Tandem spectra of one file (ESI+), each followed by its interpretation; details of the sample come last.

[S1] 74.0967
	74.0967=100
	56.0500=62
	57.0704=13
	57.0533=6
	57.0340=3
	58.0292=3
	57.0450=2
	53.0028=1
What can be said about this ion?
Ion formula probably C4H12N+. A better scan would help confirm this. Retention 707 s.

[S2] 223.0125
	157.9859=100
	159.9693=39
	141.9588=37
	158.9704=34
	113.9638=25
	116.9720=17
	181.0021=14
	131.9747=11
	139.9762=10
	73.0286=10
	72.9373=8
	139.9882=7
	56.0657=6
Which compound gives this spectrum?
Likely inorganic or metal-containing ion. Estimated probability 0.80. Retention 593 s.

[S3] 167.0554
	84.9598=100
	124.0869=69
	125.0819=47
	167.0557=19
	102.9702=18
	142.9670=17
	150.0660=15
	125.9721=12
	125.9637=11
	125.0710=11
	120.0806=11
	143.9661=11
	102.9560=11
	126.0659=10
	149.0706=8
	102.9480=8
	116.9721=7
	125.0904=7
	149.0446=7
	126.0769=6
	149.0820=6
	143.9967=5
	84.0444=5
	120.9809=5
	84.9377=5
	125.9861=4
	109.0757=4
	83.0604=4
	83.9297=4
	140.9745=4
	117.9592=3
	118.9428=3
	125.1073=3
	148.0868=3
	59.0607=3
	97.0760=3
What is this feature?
C6H7N4O2+; most likely C6H6N4O2 as [M+H]+. No structure assigned. Much of the strong signal is not assigned to this ion. Retention 497 s.

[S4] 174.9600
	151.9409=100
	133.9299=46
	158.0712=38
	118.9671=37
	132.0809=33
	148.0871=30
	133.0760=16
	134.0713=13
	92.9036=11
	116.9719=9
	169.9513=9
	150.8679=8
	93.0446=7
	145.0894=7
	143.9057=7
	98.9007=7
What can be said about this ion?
Formula: undetermined. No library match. Retention 588 s.

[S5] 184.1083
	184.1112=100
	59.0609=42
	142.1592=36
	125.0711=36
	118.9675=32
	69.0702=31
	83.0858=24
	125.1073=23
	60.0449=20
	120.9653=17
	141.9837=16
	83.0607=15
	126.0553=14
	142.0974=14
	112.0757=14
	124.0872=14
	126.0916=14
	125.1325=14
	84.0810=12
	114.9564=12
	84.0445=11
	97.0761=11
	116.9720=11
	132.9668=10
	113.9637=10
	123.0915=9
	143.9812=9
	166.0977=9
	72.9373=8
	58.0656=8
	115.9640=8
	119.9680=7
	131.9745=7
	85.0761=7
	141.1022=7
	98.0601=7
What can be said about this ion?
Precursor loses H2O to 166.0977, C2H2O to 142.0974, HNCO to 141.1022, C2H4O2 to 124.0872. By mass alone: 126.0553 C6H8NO2+, 125.1073 C7H13N2+, 123.0915 C7H11N2+, 97.0761 C5H9N2+, 85.0761 C4H9N2+, 84.0810 C5H10N+, 84.0445 C4H6NO+, 83.0858 C6H11+, 83.0607 C4H7N2+, 69.0702 C5H9+, 60.0449 C2H6NO+, 59.0609 C2H7N2+, 58.0656 C3H8N+. Possible markers: 84.0810 (lysine or pipecolate immonium), 84.0445 (glutamate or glutamine fragment). Formula: undetermined. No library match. Retention 708 s.

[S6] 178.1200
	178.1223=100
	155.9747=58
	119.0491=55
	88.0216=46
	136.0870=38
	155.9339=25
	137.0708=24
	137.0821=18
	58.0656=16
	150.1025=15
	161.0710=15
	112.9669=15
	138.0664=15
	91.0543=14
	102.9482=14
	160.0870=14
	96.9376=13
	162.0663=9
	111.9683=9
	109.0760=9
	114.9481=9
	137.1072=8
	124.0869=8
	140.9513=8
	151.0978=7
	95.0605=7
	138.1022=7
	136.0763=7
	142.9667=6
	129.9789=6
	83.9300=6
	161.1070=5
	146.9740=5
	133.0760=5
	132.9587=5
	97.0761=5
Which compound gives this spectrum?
C11H16NO+; most likely C11H15NO as [M+H]+. No structure assigned. Retention 512 s.

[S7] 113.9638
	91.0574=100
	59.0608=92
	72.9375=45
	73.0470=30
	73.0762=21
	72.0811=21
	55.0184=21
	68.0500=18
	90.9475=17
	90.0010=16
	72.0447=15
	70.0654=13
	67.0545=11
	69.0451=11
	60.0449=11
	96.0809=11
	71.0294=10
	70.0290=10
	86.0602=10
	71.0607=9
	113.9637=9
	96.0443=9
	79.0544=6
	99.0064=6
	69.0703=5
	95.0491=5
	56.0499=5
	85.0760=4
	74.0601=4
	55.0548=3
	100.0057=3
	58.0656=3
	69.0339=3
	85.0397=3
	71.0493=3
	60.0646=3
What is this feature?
Formula: undetermined. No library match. Retention 530 s.

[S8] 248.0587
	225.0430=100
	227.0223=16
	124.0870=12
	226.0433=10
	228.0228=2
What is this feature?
Likely siloxane background ion. Estimated probability 0.95. Retention 494 s.

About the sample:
MS platform: Q Exactive
Study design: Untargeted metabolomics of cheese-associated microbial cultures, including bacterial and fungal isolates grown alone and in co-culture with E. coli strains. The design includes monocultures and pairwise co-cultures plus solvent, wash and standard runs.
This injection: method: C18 RP-UHPLC positive, Q Exactive; run type: blank
Title: cheese cultures - Jan 2018
